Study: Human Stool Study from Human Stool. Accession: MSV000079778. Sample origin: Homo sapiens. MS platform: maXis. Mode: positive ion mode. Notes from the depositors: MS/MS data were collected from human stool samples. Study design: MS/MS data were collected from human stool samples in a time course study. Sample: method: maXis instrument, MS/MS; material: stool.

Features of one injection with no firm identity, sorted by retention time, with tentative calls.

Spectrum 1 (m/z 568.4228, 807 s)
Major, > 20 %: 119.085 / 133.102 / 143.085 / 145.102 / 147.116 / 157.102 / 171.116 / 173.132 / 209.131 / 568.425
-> By mass alone: 157.102 C12H13+, 145.102 C11H13+, 143.085 C11H11+, 133.102 C10H13+. No confident formula. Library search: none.

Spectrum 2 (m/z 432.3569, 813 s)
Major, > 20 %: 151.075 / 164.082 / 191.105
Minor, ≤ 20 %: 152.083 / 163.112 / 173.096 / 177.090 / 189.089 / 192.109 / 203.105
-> Ranked ion formulas (unconfirmed): C26H46N3O2+, score 0.14. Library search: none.

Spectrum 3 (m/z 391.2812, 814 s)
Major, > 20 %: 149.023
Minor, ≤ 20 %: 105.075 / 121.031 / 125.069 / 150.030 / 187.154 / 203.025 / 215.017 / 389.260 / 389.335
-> Ion C24H39O4+, likely [M+H]+ of C24H38O4; structure open. Likely class: Benzene and substituted derivatives. This scan alone may not settle the call. Estimated probability 0.82.
Peak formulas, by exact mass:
- 149.023 C8H5O3+

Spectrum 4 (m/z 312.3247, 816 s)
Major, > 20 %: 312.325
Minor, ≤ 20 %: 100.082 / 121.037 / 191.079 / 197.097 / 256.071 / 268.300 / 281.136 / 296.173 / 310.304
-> Best ion formula, uncertain: C20H42NO+. This scan alone may not settle the call.

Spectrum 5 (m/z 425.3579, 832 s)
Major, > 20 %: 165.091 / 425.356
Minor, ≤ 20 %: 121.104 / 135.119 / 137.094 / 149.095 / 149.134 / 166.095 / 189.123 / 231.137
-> No confident formula. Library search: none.

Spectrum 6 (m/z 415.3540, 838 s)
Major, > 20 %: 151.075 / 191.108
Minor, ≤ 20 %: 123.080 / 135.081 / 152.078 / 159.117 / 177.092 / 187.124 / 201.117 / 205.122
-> Best ion formula, uncertain: C28H47O2+. This scan alone may not settle the call. Estimated probability 0.74.
Peak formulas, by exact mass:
- 123.080 C8H11O+
- 135.081 C9H11O+
- 151.075 C9H11O2+
- 159.117 C12H15+
- 177.092 C11H13O2+
- 191.108 C12H15O2+
- 205.122 C13H17O2+

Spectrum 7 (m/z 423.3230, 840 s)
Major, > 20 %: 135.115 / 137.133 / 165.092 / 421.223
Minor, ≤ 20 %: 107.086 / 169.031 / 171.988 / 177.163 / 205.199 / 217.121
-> Tentatively Calcidiol, C=C1CCC(O)CC1=CC=C1CCCC2(C)C1CCC2C(C)CCCC(C)(C)O (C27H44O2, [M+Na]+). Some main peaks are unassigned, so the spectrum may be mixed.

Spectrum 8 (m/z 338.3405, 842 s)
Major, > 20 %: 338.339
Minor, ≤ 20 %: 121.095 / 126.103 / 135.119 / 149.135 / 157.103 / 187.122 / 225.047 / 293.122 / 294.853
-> Best ion formula, uncertain: C22H44NO+. This scan alone may not settle the call.

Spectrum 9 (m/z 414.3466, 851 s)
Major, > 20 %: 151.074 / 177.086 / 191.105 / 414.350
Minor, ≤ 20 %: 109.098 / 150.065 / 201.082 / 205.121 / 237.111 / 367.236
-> Ranked ion formulas (unconfirmed): C26H44N3O+, score 0.18. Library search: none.

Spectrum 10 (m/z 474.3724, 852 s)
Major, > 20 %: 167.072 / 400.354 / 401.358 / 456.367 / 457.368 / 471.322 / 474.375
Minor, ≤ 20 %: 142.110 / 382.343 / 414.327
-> No confident formula. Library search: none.

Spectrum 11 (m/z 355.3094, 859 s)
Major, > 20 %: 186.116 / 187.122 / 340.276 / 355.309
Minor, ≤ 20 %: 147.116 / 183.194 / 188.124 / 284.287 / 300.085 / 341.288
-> Best ion formula, uncertain: C24H39N2+.

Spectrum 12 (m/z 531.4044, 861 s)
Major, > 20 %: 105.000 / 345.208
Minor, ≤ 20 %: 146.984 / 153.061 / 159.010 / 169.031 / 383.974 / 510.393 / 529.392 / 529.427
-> Best ion formula, uncertain: C30H59O5S+. Estimated probability 0.57.
Chance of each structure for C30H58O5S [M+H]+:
- Didodecyl 3,3'-sulphinylbispropionate, CCCCCCCCCCCCOC(=O)CC[S+]([O-])CCC(=O)OCCCCCCCCCCCC 43%
- other 57%
Peak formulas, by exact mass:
- 105.000 C3H5O2S+
- 169.031 C8H9O2S+
- 345.208 C18H33O4S+

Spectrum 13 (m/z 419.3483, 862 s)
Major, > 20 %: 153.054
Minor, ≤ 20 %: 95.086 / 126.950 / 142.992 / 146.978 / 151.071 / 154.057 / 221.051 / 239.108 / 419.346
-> Best ion formula, uncertain: C27H47O3+. This scan alone may not settle the call. Estimated probability 0.71.
Peak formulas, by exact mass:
- 95.086 C7H11+
- 153.054 C8H9O3+

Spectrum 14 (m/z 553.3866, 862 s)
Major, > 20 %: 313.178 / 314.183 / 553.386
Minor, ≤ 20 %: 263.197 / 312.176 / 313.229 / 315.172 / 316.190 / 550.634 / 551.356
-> Best ion formula, uncertain: C30H58NaO5S+. Estimated probability 0.71.
Chance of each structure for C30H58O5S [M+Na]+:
- Didodecyl 3,3'-sulphinylbispropionate, CCCCCCCCCCCCOC(=O)CC[S+]([O-])CCC(=O)OCCCCCCCCCCCC 37%
- other 63%
Peak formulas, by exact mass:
- 263.197 C15H28NaO2+
- 313.178 C15H30NaO3S+
- 553.386 C30H58NaO5S+ (precursor)

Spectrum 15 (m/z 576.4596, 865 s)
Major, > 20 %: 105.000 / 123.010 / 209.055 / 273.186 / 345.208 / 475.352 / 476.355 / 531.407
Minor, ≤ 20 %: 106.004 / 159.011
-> No confident formula. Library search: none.

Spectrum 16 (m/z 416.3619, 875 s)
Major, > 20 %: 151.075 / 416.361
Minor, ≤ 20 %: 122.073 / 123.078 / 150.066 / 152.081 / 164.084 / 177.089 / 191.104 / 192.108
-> Ranked ion formulas (unconfirmed): C26H46N3O+, score 0.10. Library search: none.

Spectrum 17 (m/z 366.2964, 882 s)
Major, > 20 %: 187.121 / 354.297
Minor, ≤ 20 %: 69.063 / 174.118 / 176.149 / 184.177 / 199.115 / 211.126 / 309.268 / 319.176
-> No confident formula. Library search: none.

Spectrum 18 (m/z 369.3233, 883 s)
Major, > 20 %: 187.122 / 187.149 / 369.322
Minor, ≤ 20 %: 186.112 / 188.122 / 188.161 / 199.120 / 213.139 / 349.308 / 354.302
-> Ranked ion formulas (unconfirmed): C25H41N2+, score 0.12. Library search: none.

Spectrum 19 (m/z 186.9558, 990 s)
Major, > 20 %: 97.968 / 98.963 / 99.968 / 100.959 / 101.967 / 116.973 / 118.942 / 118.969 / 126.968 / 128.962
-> Likely inorganic or metal-containing ion. This scan alone may not settle the call. Estimated probability 0.78.

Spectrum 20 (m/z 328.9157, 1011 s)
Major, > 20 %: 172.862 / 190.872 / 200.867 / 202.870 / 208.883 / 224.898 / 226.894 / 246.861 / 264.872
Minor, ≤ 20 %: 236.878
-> Likely inorganic or metal-containing ion. Estimated probability 0.80.
